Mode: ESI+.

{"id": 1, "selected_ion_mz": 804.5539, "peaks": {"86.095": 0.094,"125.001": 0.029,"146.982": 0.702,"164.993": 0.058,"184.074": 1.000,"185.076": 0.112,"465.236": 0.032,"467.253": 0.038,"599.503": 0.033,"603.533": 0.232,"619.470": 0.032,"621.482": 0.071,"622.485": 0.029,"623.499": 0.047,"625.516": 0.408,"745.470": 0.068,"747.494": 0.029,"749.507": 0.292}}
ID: Tentative composition C46H79NO8P+. This scan alone may not settle the call. It comes off at 369 s.

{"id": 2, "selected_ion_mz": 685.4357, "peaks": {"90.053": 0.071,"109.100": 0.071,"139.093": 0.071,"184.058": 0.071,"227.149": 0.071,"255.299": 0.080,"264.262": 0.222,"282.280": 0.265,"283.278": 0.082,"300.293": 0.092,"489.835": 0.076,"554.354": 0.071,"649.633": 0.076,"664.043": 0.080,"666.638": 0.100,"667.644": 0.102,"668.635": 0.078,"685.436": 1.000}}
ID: Tentative composition C42H63NaO4P+. Another ion of the same compound would help confirm this. It comes off at 411 s.

{"id": 3, "selected_ion_mz": 766.5755, "peaks": {"104.107": 0.023,"124.999": [0.059, "C2H6O4P+"],"146.984": [0.173, "C4H4O4P+"],"184.074": [1.000, "C5H15NO4P+"],"185.076": 0.173,"186.080": 0.101,"187.084": 0.042,"285.248": 0.034,"564.506": 0.027,"577.514": 0.029,"587.495": 0.032,"599.489": 0.022,"707.500": 0.029,"709.481": 0.042,"710.499": 0.033,"711.484": 0.051,"763.529": 0.021,"763.593": 0.026}}
ID: Composition C44H81NO7P+; not identified further. Likely class: Glycerophospholipids. This scan alone may not settle the call. It comes off at 382 s.

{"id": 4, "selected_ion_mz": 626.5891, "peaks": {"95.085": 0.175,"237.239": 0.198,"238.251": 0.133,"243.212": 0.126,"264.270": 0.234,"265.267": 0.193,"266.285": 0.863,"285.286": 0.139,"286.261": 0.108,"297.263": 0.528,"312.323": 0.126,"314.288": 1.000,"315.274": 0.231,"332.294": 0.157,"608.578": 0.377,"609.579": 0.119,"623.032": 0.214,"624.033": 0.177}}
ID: Formula candidates: C39H80NO2S+, score 0.13. Losses from the precursor: H2O to 608.578. Low-mass fragments fit 95.085 C7H11+. It comes off at 474 s.

{"id": 5, "selected_ion_mz": 782.5652, "peaks": {"86.095": 0.061,"117.091": [0.106, "C6H13O2+"],"146.984": [0.281, "C4H4O4P+"],"164.984": 0.052,"175.156": 0.061,"184.073": 1.000,"185.077": 0.114,"467.799": 0.054,"575.512": 0.066,"577.518": 0.063,"597.480": 0.180,"599.504": 0.147,"644.608": 0.082,"721.467": 0.072,"722.476": 0.060,"723.498": [0.073, "C39H73NaO8P+ (loss of C3H9N)"],"780.550": 0.156,"782.560": [0.094, "precursor"]}}
ID: Tentative composition C42H82NNaO8P+. Likely class: Glycerophospholipids. It comes off at 457 s.

{"id": 6, "selected_ion_mz": 796.5810, "peaks": {"77.036": 0.087,"111.123": 0.085,"125.001": 0.111,"146.983": 0.830,"164.992": 0.166,"184.074": [1.000, "C5H15NO4P+"],"235.166": 0.076,"264.269": [0.109, "C18H34N+"],"410.300": 0.079,"593.546": 0.109,"613.518": [0.292, "C40H69O4+"],"615.539": 0.094,"737.510": [0.236, "C42H74O8P+ (loss of C3H9N)"],"738.521": [0.144, "C42H75O8P+•"],"751.515": 0.087,"794.488": 0.094,"794.571": 0.087,"796.580": [0.255, "precursor"]}}
ID: Tentative composition C45H83NO8P+. It comes off at 420 s.

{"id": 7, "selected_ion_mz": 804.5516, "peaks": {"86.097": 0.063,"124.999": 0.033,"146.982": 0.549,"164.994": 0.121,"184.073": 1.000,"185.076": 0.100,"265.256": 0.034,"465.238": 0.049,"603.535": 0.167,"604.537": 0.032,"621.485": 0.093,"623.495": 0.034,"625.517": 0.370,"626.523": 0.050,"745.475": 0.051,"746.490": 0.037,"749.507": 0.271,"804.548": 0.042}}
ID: Tentative composition C46H79NO8P+. This scan alone may not settle the call. It comes off at 375 s.

{"id": 8, "selected_ion_mz": 475.3316, "peaks": {"95.076": 0.062,"172.117": 0.075,"179.100": 0.053,"202.148": 0.075,"214.161": 0.062,"215.110": 0.063,"215.131": 0.085,"216.109": 0.067,"216.137": 0.118,"228.134": 0.120,"242.156": 0.072,"243.162": 0.055,"258.135": [0.142, "C15H18N2O2+•"],"258.184": [1.000, "C17H24NO+"],"259.189": 0.292,"260.186": 0.102,"275.152": 0.120,"339.176": 0.062}}
ID: Tentative composition C31H43N2O2+. This scan alone may not settle the call. It comes off at 402 s.

{"id": 9, "selected_ion_mz": 565.5665, "peaks": {"97.107": 0.059,"123.112": 0.057,"210.146": 0.057,"252.269": [0.071, "C17H34N+"],"254.292": 0.085,"264.269": [0.330, "C18H34N+"],"265.271": 0.071,"281.295": [0.074, "C18H37N2+"],"282.278": [1.000, "C18H36NO+"],"283.282": 0.126,"287.239": 0.052,"297.329": 0.055,"299.307": 0.066,"300.308": 0.085,"301.315": 0.068,"309.325": 0.119,"310.312": 0.672,"311.314": 0.242}}
ID: Tentatively N-[2-(hexadecanoylamino)ethyl]octadecanamide, CCCCCCCCCCCCCCCCCC(=O)NCCNC(=O)CCCCCCCCCCCCCCC or a related isomer (C36H72N2O2, [M+H]+). This scan alone may not settle the call. It comes off at 442 s.
Possible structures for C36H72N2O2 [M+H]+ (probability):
  60% N-[2-(hexadecanoylamino)ethyl]octadecanamide, CCCCCCCCCCCCCCCCCC(=O)NCCNC(=O)CCCCCCCCCCCCCCC
  40% not listed

{"id": 10, "selected_ion_mz": 463.3777, "peaks": {"149.097": 0.115,"163.111": [0.116, "C11H15O+"],"165.091": [1.000, "C10H13O2+"],"166.090": 0.107,"175.110": 0.079,"177.091": [0.154, "C11H13O2+"],"179.103": 0.075,"186.100": 0.081,"189.089": 0.095,"191.108": 0.175,"203.106": [0.136, "C13H15O2+"],"205.122": [0.224, "C13H17O2+"],"206.130": 0.085,"219.138": [0.114, "C14H19O2+"],"231.137": [0.073, "C15H19O2+"],"289.218": 0.084,"427.353": 0.086,"428.360": 0.138}}
ID: C29H51O4+; most likely C29H50O4 as [M+H]+. No structure assigned. Likely class: Prenol lipids. This scan alone may not settle the call. It comes off at 353 s.
Possible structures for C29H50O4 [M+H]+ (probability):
  8% Cc1c(C)c2c(c(C)c1O)CCC(C)(CCCC(C)CCCC(C)(O)CCCC(C)(C)O)O2
  7% Cc1c(C)c2c(c(C)c1O)CCC(C)(CCCC(C)CC(O)CC(C)CCCC(C)(C)O)O2
  6% Cc1c(C)c2c(c(C)c1O)CC(OO)C(C)(CCCC(C)CCCC(C)CCCC(C)C)O2
  3% Cc1c(C)c2c(c(C)c1O)CC(O)C(C)(CCCC(C)CCCC(C)CCCC(C)CO)O2 (in silico)
  76% not listed

{"id": 11, "selected_ion_mz": 796.5825, "peaks": {"146.983": [0.562, "C4H4O4P+"],"147.990": 0.066,"164.993": 0.108,"184.074": [1.000, "C5H15NO4P+"],"185.079": 0.115,"233.177": 0.087,"591.530": 0.123,"592.538": 0.080,"613.515": 0.129,"614.514": [0.091, "C39H68NO4+"],"737.501": 0.173,"738.511": 0.104,"749.506": 0.080,"750.501": 0.085,"784.577": 0.064,"785.574": 0.066,"794.564": 0.084,"796.580": [0.194, "precursor"]}}
ID: Tentative composition C45H83NO8P+. It comes off at 414 s.

{"id": 12, "selected_ion_mz": 796.5824, "peaks": {"86.097": [0.078, "C5H12N+"],"121.103": 0.054,"146.982": 0.881,"164.994": [0.081, "C4H6O5P+"],"184.074": [1.000, "C5H15NO4P+"],"185.079": 0.113,"591.534": [0.164, "C38H71O4+"],"592.540": 0.126,"599.493": 0.072,"603.535": [0.057, "C39H71O4+"],"613.517": [0.294, "C40H69O4+"],"614.520": 0.100,"615.530": 0.083,"625.508": 0.071,"737.505": 0.260,"738.518": [0.144, "C42H75O8P+•"],"739.513": 0.081,"796.578": [0.245, "precursor"]}}
ID: Tentative composition C45H83NO8P+. It comes off at 368 s.

{"id": 13, "selected_ion_mz": 429.3725, "peaks": {"121.101": [0.111, "C9H13+"],"149.096": [0.248, "C10H13O+"],"151.075": [0.104, "C9H11O2+"],"159.116": [0.150, "C12H15+"],"163.111": [0.186, "C11H15O+"],"165.061": 0.116,"165.091": [1.000, "C10H13O2+"],"166.094": 0.103,"167.069": 0.121,"173.098": 0.110,"177.091": [0.350, "C11H13O2+"],"179.106": [0.114, "C11H15O2+"],"191.108": [0.206, "C12H15O2+"],"203.112": 0.100,"204.117": 0.099,"205.122": [0.433, "C13H17O2+"],"219.140": 0.107,"429.367": 0.121}}
ID: Composition C29H49O2+; not identified further. This scan alone may not settle the call. It comes off at 461 s.

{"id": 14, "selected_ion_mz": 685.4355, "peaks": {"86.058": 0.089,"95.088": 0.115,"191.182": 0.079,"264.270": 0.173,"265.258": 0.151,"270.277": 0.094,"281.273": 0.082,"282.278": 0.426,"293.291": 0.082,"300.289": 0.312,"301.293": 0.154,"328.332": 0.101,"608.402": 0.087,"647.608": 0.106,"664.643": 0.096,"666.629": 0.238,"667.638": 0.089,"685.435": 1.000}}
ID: Tentative composition C42H63NaO4P+. Another ion of the same compound would help confirm this. Some main peaks are unassigned, so the spectrum may be mixed. It comes off at 415 s.

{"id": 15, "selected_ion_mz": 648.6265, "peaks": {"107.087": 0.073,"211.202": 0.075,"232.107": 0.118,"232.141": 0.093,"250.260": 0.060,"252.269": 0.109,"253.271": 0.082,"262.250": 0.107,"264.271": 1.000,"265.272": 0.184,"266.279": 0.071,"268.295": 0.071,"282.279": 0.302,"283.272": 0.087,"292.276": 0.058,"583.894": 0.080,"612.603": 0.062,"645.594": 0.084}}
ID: Composition C42H82NO3+; not identified further. It comes off at 451 s.

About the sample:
Source: Mus musculus
Instrument: impact
Sample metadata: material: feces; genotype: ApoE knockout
Study: ApoE-Knockout Mice Hypoxia Antibiotics
